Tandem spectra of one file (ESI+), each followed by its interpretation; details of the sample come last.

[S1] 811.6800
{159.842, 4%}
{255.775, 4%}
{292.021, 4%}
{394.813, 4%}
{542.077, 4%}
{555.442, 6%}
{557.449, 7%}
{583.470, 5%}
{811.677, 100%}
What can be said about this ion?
Ion formula probably C50H92NaO6+.

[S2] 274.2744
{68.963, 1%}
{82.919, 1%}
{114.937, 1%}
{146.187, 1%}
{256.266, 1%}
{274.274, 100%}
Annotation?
Ion formula probably C16H36NO2+.

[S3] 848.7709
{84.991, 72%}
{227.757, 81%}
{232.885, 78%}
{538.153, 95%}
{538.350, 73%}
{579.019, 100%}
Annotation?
Ion formula probably C53H102NO6+. Much of the strong signal is not assigned to this ion.

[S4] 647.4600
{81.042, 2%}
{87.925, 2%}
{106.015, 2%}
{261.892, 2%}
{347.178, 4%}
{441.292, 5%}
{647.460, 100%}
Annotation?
Likely Irgafos 168, CC(C)(C)c1ccc(OP(Oc2ccc(C(C)(C)C)cc2C(C)(C)C)Oc2ccc(C(C)(C)C)cc2C(C)(C)C)c(C(C)(C)C)c1 (C42H63O3P, [M+H]+). Likely class: Benzene and substituted derivatives. (p = 0.72).
Candidates for C42H63O3P [M+H]+, with the chance of each: Irgafos 168, CC(C)(C)c1ccc(OP(Oc2ccc(C(C)(C)C)cc2C(C)(C)C)Oc2ccc(C(C)(C)C)cc2C(C)(C)C)c(C(C)(C)C)c1 (0.72) | none of these (0.28)
Peaks: 347.178 = C20H28O3P+ | 647.460 = C42H64O3P+ (precursor)

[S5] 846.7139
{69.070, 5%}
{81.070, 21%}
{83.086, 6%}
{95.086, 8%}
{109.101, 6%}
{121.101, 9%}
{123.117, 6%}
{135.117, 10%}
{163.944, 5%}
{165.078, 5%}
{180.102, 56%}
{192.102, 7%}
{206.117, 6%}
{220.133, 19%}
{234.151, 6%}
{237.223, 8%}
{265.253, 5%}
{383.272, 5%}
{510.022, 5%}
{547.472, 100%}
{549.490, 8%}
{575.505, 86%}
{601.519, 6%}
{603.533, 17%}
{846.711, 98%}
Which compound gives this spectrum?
Small ions: 135.117 C10H15+, 123.117 C9H15+, 121.101 C9H13+, 109.101 C8H13+, 95.086 C7H11+, 83.086 C6H11+, 81.070 C6H9+, 69.070 C5H9+.

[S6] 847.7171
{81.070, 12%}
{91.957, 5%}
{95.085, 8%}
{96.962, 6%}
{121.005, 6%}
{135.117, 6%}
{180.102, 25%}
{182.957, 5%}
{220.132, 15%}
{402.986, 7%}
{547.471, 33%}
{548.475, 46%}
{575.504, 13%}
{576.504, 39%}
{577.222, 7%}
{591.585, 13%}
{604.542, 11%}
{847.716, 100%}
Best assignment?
Small ions: 135.117 C10H15+, 95.085 C7H11+, 81.070 C6H9+.

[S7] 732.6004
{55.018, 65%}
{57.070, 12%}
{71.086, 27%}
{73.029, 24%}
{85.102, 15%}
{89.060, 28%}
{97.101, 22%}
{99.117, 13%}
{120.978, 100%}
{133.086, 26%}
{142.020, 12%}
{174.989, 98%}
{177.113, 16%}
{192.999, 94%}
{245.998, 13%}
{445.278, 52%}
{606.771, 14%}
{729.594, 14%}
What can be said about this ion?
Ion formula probably C42H86NO4S2+. (p = 0.53).
Candidates for C42H82O4S2 [M+NH4]+, with the chance of each: CCCCCCCCCCCCCCCCCCOC(=O)CCSSCCC(=O)OCCCCCCCCCCCCCCCCCC (0.24) | CCCCCCCCC(CCCCCCCC)COC(=O)CCSSCCC(=O)OCC(CCCCCCCC)CCCCCCCC (0.11) | CC(C)CCCCCCCCCCCCCCCOC(=O)CCSSCCC(=O)OCCCCCCCCCCCCCCCC(C)C (in silico) (0.03) | none of these (0.62)
Peaks: 55.018 = C3H3O+ | 57.070 = C4H9+ | 71.086 = C5H11+ | 73.029 = C3H5O2+ | 85.102 = C6H13+ | 97.101 = C7H13+ | 99.117 = C7H15+ | 120.978 = C3H5OS2+ | 174.989 = C6H7O2S2+ | 192.999 = C6H9O3S2+

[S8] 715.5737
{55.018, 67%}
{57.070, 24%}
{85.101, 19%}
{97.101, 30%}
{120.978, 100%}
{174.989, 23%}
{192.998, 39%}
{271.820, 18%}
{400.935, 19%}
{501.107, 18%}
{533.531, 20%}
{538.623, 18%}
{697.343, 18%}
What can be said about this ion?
Small ions: 97.101 C7H13+, 85.101 C6H13+, 57.070 C4H9+, 55.018 C3H3O+.

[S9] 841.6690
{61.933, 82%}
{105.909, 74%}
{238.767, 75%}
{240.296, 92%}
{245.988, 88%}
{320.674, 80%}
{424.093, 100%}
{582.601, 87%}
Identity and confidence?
The ion is C51H94KO6+. This ion alone may not settle the call. Much of the strong signal is not assigned to this ion.

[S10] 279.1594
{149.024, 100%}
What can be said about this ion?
Likely formula C16H22O4 ([M+H]+, ion C16H23O4+). Likely class: Benzene and substituted derivatives. (p = 0.77).
Candidates for C16H22O4 [M+H]+, with the chance of each: Dibutyl phthalate, CCCCOC(=O)c1ccccc1C(=O)OCCCC (0.30) | Octyl hydrogen phthalate, CCCCCCCCOC(=O)c1ccccc1C(=O)O (0.12) | Diisobutyl phthalate, CC(C)COC(=O)c1ccccc1C(=O)OCC(C)C (0.09) | Butyl isobutyl phthalate, CCCCOC(=O)c1ccccc1C(=O)OCC(C)C (0.05) | none of these (0.44)
Peaks: 149.024 = C8H5O3+

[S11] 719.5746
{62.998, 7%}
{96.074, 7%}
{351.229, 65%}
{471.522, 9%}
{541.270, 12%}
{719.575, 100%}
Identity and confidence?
Probably CE 22:6, C49H76O2, as [M+Na]+. This ion alone may not settle the call. (p = 0.71).
Peaks: 351.229 = C22H32NaO2+ | 719.575 = C49H76NaO2+ (precursor)

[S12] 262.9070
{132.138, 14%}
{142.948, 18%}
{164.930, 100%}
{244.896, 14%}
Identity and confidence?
Likely inorganic or metal-containing ion. (p = 0.80).

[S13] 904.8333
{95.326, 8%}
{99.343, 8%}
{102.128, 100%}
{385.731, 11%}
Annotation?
Ion formula probably C57H110NO6+. A better scan would help confirm this. (p = 0.87).

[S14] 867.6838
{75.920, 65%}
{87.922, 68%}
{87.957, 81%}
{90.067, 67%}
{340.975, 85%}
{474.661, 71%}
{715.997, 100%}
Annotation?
The ion is C53H96KO6+. This ion alone may not settle the call. Much of the strong signal is not assigned to this ion.

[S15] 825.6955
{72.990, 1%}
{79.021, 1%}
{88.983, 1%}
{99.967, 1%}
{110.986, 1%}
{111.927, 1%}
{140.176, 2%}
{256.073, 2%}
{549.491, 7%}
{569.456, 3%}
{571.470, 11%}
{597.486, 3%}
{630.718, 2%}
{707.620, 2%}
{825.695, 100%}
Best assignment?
Ion formula probably C51H94NaO6+.
Peaks: 72.990 = H2NaO3+ | 549.491 = C35H65O4+ | 569.456 = C35H62NaO4+ | 571.470 = C35H64NaO4+ | 597.486 = C37H66NaO4+ | 825.695 = C51H94NaO6+ (precursor)

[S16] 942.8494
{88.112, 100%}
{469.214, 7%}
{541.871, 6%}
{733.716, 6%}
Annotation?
Ion formula probably C60H112NO6+. Likely class: Glycerolipids. (p = 0.88).

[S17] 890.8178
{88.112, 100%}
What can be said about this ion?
Ion formula probably C56H108NO6+. (p = 0.77).

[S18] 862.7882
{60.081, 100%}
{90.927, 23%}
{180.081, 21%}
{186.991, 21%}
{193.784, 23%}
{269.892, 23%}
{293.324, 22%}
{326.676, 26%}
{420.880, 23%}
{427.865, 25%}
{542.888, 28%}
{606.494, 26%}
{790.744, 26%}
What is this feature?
Ion formula probably C54H104NO6+. Much of the strong signal is not assigned to this ion.

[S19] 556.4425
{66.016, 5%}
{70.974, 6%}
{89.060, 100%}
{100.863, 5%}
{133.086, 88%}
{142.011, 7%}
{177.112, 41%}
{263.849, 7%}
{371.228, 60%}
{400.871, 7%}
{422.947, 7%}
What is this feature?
Likely Octaethylene glycol monododecyl ether, CCCCCCCCCCCCOCCOCCOCCOCCOCCOCCOCCOCCO or a close isomer (C28H58O9, [M+NH4]+). Likely class: Organooxygen compounds. (p = 0.74).
Candidates for C28H58O9 [M+NH4]+, with the chance of each: Octaethylene glycol monododecyl ether, CCCCCCCCCCCCOCCOCCOCCOCCOCCOCCOCCOCCO (0.74) | none of these (0.26)
Peaks: 89.060 = C4H9O2+ | 133.086 = C6H13O3+ | 177.112 = C8H17O4+ | 371.228 = C16H35O9+

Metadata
Source: Homo sapiens
Acquired on: Thermo Q Exactive Orbitrap
Method: positive polarity, reversed-phase C18
Extract: butanol-methanol (1:1)
Strain: LNCaP AI
Material: LNCaP AI cells
Run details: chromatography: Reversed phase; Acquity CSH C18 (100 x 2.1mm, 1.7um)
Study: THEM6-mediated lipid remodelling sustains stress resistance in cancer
